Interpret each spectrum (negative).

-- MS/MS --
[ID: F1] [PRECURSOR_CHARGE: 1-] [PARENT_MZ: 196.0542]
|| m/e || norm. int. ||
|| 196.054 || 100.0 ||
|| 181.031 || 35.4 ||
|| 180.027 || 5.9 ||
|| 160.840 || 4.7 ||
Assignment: The ion is C7H7N4O3-. What was isolated is the M+1 isotope of that ion. Retention 4.5 min. Energy setting: 30.

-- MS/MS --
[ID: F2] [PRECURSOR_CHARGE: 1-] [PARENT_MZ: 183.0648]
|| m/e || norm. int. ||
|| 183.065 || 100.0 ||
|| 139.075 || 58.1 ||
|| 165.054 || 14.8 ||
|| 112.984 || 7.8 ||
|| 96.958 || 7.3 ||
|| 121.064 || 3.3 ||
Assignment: C9H11O4-; most likely C9H12O4 as [M-H]-. No structure assigned. (p = 0.84). Retention 3.3 min. Energy setting: 30.
Candidates for C9H12O4 [M-H]-, with the chance of each: bicyclo[2.2.1]heptane-2,3-dicarboxylic acid, O=C(O)C1C2CCC(C2)C1C(=O)O (0.07); 2-(3-oxo-2-oxabicyclo[2.2.2]octan-4-yl)acetic acid, O=C(O)CC12CCC(CC1)OC2=O (0.06); 4-methylcyclohex-3-ene-1,2-dicarboxylic acid, CC1=CC(C(=O)O)C(C(=O)O)CC1 (0.03); 2-cyclopent-2-en-1-ylbutanedioic acid, O=C(O)CC(C(=O)O)C1C=CCC1 (0.03); other (0.81)
Peaks: 121.064 = C8H9O-; 139.075 = C8H11O2-; 165.054 = C9H9O3-; 183.065 = precursor

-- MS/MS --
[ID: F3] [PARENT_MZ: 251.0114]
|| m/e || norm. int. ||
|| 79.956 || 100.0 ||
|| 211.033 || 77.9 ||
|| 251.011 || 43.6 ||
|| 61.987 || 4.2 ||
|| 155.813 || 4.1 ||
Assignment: Likely multiply charged ion. This ion alone may not settle the call. (p = 0.90). Retention 2.3 min. Energy setting: 30.

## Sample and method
Source: Homo sapiens
Mass spectrometer: Thermo Q Exactive Plus Orbitrap
Material: jejunum lumen supernatant
Method: HILIC, negative mode
Time: time point 16
This injection: factor: Time point 16
Dataset: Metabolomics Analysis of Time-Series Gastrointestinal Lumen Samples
